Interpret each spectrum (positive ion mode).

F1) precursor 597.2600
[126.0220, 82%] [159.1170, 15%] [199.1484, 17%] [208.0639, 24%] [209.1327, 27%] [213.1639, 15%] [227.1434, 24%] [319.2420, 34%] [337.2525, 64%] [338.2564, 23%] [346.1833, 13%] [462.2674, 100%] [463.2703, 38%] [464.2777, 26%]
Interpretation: [M+H]+ of C26H45NO10S2; a weak lead is 3-Sulfocholyltaurine, CC(CCC(=O)NCCS(=O)(=O)O)C1CCC2C3C(O)CC4CC(OS(=O)(=O)O)CCC4(C)C3CC(O)C12C or something close to it. Likely class: Steroids and steroid derivatives. The selected precursor is its M+1 isotope peak. It comes off at 3.3 min.

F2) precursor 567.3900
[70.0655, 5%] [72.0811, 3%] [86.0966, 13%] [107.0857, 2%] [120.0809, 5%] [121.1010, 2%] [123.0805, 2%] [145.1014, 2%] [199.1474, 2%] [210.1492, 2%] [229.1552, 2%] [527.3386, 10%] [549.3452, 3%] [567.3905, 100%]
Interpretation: Fragments with one fitting formula: 145.1014 C11H13+, 121.1010 C9H13+, 120.0809 C8H10N+, 107.0857 C8H11+, 86.0966 C5H12N+, 72.0811 C4H10N+, 70.0655 C4H8N+. Possible markers: 120.0809 (phenylalanine immonium), 86.0966 (leucine or isoleucine immonium), 70.0655 (proline immonium). It comes off at 3.3 min.

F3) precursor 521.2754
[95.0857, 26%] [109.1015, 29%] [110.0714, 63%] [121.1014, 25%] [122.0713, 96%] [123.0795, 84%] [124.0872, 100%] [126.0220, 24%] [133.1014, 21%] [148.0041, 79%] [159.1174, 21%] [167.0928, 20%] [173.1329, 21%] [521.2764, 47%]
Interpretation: Fragments with one fitting formula: 173.1329 C13H17+, 159.1174 C12H15+, 133.1014 C10H13+, 121.1014 C9H13+, 109.1015 C8H13+, 95.0857 C7H11+. It comes off at 3.5 min.

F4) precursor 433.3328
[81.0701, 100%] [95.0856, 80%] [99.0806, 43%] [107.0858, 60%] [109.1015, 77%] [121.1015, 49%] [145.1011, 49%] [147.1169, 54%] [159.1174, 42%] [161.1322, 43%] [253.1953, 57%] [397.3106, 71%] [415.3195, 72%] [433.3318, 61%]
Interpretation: Precursor loses 2 H2O to 397.3106. Fragments with one fitting formula: 161.1322 C12H17+, 159.1174 C12H15+, 147.1169 C11H15+, 145.1011 C11H13+, 121.1015 C9H13+, 109.1015 C8H13+, 107.0858 C8H11+, 95.0856 C7H11+, 81.0701 C6H9+. It comes off at 3.5 min.

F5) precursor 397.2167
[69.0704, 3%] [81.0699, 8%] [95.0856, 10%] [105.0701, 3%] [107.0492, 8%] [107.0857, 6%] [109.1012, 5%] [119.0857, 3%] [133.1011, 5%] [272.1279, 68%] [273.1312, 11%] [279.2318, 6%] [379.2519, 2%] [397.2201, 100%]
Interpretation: Fragments with one fitting formula: 133.1011 C10H13+, 109.1012 C8H13+, 107.0857 C8H11+, 95.0856 C7H11+, 81.0699 C6H9+. It comes off at 3.6 min.

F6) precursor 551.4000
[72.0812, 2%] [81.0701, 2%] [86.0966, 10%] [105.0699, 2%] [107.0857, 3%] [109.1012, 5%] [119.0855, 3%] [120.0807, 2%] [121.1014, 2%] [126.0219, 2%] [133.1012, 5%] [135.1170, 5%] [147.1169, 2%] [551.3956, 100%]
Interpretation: Fragments with one fitting formula: 147.1169 C11H15+, 135.1170 C10H15+, 133.1012 C10H13+, 121.1014 C9H13+, 120.0807 C8H10N+, 119.0855 C9H11+, 109.1012 C8H13+, 107.0857 C8H11+, 105.0699 C8H9+, 86.0966 C5H12N+, 81.0701 C6H9+, 72.0812 C4H10N+. Possible markers: 120.0807 (phenylalanine immonium), 86.0966 (leucine or isoleucine immonium). Tentative formulas, best first: C38H51N2O+ 0.16. It comes off at 3.6 min.

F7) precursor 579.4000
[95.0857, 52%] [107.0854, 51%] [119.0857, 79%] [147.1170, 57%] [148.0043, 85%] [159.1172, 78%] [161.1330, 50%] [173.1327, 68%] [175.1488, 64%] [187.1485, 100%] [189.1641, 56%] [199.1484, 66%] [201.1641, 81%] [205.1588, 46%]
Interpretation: Fragments with one fitting formula: 173.1327 C13H17+, 161.1330 C12H17+, 159.1172 C12H15+, 147.1170 C11H15+, 119.0857 C9H11+, 107.0854 C8H11+, 95.0857 C7H11+. It comes off at 3.7 min.

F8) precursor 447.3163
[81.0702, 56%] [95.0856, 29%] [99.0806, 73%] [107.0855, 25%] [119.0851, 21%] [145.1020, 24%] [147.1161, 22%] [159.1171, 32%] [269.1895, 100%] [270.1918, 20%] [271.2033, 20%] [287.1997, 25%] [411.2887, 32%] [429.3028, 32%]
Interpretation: Fragments with one fitting formula: 159.1171 C12H15+, 147.1161 C11H15+, 145.1020 C11H13+, 119.0851 C9H11+, 107.0855 C8H11+, 95.0856 C7H11+, 81.0702 C6H9+. It comes off at 3.7 min.

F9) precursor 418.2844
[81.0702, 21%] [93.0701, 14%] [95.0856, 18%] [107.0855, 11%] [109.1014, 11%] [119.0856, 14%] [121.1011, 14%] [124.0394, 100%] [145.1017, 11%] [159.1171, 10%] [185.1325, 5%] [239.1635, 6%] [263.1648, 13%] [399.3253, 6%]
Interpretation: Fragments with one fitting formula: 159.1171 C12H15+, 145.1017 C11H13+, 121.1011 C9H13+, 119.0856 C9H11+, 109.1014 C8H13+, 107.0855 C8H11+, 95.0856 C7H11+, 93.0701 C7H9+, 81.0702 C6H9+. It comes off at 3.7 min.

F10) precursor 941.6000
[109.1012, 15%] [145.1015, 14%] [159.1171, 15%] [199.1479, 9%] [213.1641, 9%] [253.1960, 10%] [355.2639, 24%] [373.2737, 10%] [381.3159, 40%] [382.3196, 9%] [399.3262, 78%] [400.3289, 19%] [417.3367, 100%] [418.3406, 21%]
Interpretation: Fragments with one fitting formula: 159.1171 C12H15+, 145.1015 C11H13+, 109.1012 C8H13+. It comes off at 3.9 min.

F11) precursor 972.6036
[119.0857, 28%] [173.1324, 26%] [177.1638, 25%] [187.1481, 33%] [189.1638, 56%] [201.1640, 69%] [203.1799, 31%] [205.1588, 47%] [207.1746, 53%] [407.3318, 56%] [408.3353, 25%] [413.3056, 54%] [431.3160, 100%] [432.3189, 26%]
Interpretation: Fragments with one fitting formula: 173.1324 C13H17+, 119.0857 C9H11+. It comes off at 3.9 min.

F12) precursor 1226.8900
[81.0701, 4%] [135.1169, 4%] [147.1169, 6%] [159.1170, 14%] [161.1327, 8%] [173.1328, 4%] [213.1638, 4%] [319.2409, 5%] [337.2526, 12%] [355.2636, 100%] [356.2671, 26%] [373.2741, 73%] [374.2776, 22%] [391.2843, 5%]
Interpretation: Fragments with one fitting formula: 161.1327 C12H17+, 159.1170 C12H15+, 147.1169 C11H15+. It comes off at 3.9 min.

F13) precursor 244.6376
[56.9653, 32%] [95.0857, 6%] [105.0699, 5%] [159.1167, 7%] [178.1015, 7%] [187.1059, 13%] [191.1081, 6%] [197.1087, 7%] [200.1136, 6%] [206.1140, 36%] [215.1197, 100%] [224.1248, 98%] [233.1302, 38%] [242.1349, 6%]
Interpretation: Not annotated. It comes off at 4.0 min.

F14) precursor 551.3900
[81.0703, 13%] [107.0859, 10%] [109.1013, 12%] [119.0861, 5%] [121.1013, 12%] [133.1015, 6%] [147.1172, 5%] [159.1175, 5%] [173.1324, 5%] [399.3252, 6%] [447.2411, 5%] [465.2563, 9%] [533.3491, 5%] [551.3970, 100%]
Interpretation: Fragments with one fitting formula: 173.1324 C13H17+, 159.1175 C12H15+, 147.1172 C11H15+, 133.1015 C10H13+, 121.1013 C9H13+, 119.0861 C9H11+, 109.1013 C8H13+, 107.0859 C8H11+, 81.0703 C6H9+. Tentative formulas, best first: C39H51O2+ 0.20. It comes off at 4.0 min.

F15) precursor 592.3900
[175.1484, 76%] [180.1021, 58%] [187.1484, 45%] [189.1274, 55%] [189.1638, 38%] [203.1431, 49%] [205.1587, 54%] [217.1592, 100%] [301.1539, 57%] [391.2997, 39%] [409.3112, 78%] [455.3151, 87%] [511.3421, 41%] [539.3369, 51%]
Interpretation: Not annotated. It comes off at 4.1 min.

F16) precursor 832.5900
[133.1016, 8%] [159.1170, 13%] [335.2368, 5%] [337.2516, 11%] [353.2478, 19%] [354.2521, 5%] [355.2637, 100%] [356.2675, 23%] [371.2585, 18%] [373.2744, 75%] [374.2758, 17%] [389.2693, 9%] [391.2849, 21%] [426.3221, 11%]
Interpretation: Fragments with one fitting formula: 159.1170 C12H15+, 133.1016 C10H13+. It comes off at 4.1 min.

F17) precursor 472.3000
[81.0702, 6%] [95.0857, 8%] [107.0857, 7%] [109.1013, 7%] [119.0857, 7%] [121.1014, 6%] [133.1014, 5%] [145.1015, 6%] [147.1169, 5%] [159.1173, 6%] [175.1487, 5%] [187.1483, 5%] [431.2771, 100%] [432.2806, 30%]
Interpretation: Fragments with one fitting formula: 159.1173 C12H15+, 147.1169 C11H15+, 145.1015 C11H13+, 133.1014 C10H13+, 121.1014 C9H13+, 119.0857 C9H11+, 109.1013 C8H13+, 107.0857 C8H11+, 95.0857 C7H11+, 81.0702 C6H9+. It comes off at 4.1 min.

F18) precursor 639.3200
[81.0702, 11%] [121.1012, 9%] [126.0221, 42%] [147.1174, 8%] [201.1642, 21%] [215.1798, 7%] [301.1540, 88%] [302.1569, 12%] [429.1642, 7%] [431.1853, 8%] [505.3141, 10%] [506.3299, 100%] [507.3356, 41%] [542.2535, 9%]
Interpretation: Fragments with one fitting formula: 147.1174 C11H15+, 121.1012 C9H13+, 81.0702 C6H9+. It comes off at 4.1 min.

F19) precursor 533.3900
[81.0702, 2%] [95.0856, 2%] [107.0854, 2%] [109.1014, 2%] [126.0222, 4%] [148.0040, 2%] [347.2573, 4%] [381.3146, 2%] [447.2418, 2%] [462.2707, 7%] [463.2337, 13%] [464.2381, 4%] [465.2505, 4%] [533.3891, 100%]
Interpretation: Fragments with one fitting formula: 109.1014 C8H13+, 107.0854 C8H11+, 95.0856 C7H11+, 81.0702 C6H9+. It comes off at 4.2 min.

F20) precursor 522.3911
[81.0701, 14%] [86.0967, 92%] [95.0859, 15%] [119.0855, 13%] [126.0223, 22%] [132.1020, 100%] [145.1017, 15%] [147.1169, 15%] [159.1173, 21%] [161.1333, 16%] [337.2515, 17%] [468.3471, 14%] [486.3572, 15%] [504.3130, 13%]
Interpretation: Fragments with one fitting formula: 161.1333 C12H17+, 159.1173 C12H15+, 147.1169 C11H15+, 145.1017 C11H13+, 119.0855 C9H11+, 95.0859 C7H11+, 86.0967 C5H12N+, 81.0701 C6H9+. Possible markers: 86.0967 (leucine or isoleucine immonium). Tentative formulas, best first: C27H57NO6P+ 0.48. It comes off at 4.2 min.

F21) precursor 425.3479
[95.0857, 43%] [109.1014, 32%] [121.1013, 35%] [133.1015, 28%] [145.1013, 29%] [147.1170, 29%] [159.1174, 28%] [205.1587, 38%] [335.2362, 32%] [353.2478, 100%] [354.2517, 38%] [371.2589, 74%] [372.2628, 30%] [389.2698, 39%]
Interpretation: Fragments with one fitting formula: 159.1174 C12H15+, 147.1170 C11H15+, 145.1013 C11H13+, 133.1015 C10H13+, 121.1013 C9H13+, 109.1014 C8H13+, 95.0857 C7H11+. It comes off at 4.2 min.

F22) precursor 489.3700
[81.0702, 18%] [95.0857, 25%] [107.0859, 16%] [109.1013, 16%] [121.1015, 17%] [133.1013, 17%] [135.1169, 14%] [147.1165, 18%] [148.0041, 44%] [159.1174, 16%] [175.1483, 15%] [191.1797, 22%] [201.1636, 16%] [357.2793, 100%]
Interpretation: Fragments with one fitting formula: 159.1174 C12H15+, 147.1165 C11H15+, 135.1169 C10H15+, 133.1013 C10H13+, 121.1015 C9H13+, 109.1013 C8H13+, 107.0859 C8H11+, 95.0857 C7H11+, 81.0702 C6H9+. It comes off at 4.3 min.

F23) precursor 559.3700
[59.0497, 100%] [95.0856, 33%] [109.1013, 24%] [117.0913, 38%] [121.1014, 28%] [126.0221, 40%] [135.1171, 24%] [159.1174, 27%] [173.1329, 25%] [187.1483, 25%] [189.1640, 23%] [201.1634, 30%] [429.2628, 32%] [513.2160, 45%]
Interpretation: Fragments with one fitting formula: 173.1329 C13H17+, 159.1174 C12H15+, 135.1171 C10H15+, 121.1014 C9H13+, 109.1013 C8H13+, 95.0856 C7H11+, 59.0497 C3H7O+. It comes off at 4.3 min.

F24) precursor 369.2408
[71.0859, 26%][C5H11+] [81.0702, 24%][C6H9+] [83.0857, 21%][C6H11+] [95.0856, 25%][C7H11+] [97.0648, 28%][C6H9O+] [107.0856, 23%][C8H11+] [124.0871, 22%] [126.0222, 28%] [145.1017, 40%][C11H13+] [245.1534, 27%][C16H21O2+] [323.2377, 100%][C23H31O+ (CH2O2 lost)] [324.2415, 29%] [351.2309, 27%][C24H31O2+ (H2O lost)] [369.2387, 42%][C24H33O3+ (precursor)]
Interpretation: Ion formula probably C24H33O3+. Possibly formed in the source. It comes off at 4.4 min.

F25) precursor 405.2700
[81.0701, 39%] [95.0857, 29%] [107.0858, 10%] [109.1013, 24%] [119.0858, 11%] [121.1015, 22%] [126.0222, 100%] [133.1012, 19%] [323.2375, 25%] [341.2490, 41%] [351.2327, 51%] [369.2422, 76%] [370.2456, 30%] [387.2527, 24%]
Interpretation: Fragments with one fitting formula: 133.1012 C10H13+, 121.1015 C9H13+, 119.0858 C9H11+, 109.1013 C8H13+, 107.0858 C8H11+, 95.0857 C7H11+, 81.0701 C6H9+. It comes off at 4.5 min.

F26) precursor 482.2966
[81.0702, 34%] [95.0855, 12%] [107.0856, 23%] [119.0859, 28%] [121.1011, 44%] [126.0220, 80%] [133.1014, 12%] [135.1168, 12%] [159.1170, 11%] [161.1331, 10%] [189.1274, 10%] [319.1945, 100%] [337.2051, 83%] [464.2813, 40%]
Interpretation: Fragments with one fitting formula: 161.1331 C12H17+, 159.1170 C12H15+, 135.1168 C10H15+, 133.1014 C10H13+, 121.1011 C9H13+, 119.0859 C9H11+, 107.0856 C8H11+, 95.0855 C7H11+, 81.0702 C6H9+. It comes off at 4.5 min.

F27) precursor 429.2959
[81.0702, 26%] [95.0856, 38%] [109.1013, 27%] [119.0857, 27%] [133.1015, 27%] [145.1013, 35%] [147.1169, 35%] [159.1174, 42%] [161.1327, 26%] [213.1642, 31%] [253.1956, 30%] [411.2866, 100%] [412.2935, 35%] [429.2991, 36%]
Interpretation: Precursor loses H2O to 411.2866. Tentative formulas, best first: C22H41N2O6+ 0.75; C25H42NaO4+ 0.16. Top candidate: [M+H]+ of C22H40N2O6. If C22H41N2O6+: fragment formulas: 411.2866 C22H39N2O5+, 253.1956 C19H25+, 213.1642 C16H21+, 161.1327 C12H17+, 159.1174 C12H15+, 147.1169 C11H15+, 145.1013 C11H13+, 133.1015 C10H13+, 119.0857 C9H11+, 109.1013 C8H13+, 95.0856 C7H11+, 81.0702 C6H9+. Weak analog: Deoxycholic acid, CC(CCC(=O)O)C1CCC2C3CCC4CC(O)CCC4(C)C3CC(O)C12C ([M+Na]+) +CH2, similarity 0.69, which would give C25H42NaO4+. It comes off at 4.6 min.

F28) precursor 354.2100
[81.0701, 25%][C6H9+] [95.0855, 21%][C7H11+] [107.0854, 21%][C8H11+] [119.0853, 40%][C9H11+] [121.1013, 39%][C9H13+] [133.1016, 20%][C10H13+] [159.1170, 26%][C12H15+] [187.1483, 17%][C14H19+] [207.1017, 20%][C12H15O3+] [213.1641, 21%][C16H21+] [230.1393, 19%] [261.1484, 100%][C16H21O3+ (C3H11NS lost)] [308.8997, 18%] [337.2516, 73%]
Interpretation: Ion formula probably C19H32NO3S+. It comes off at 4.7 min.

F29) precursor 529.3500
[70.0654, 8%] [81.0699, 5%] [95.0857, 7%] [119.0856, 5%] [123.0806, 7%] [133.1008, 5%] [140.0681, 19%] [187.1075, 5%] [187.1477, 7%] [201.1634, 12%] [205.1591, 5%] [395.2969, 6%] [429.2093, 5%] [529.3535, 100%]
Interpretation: Fragments with one fitting formula: 133.1008 C10H13+, 119.0856 C9H11+, 95.0857 C7H11+, 81.0699 C6H9+, 70.0654 C4H8N+. Possible markers: 70.0654 (proline immonium). It comes off at 4.7 min.

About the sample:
Sample origin: Mus musculus
Acquired on: Q Exactive
Preparation in this study: Fecal samples extracted and analysed by C18 reversed-phase UHPLC on a Thermo Q Exactive, positive-mode LC-MS/MS.
Latitude and longitude as deposited: 42.06 N, 87.67 W
Material: feces
Time: day 4 of sleep disruption
Treatment: control (no sleep disruption)
Method: C18 RP UHPLC, Q Exactive, positive mode
Medium: high-fat diet
Strain: C57BL/6N
Title: ONR MouseStudy
Keywords: Sleep Disruption
Accession: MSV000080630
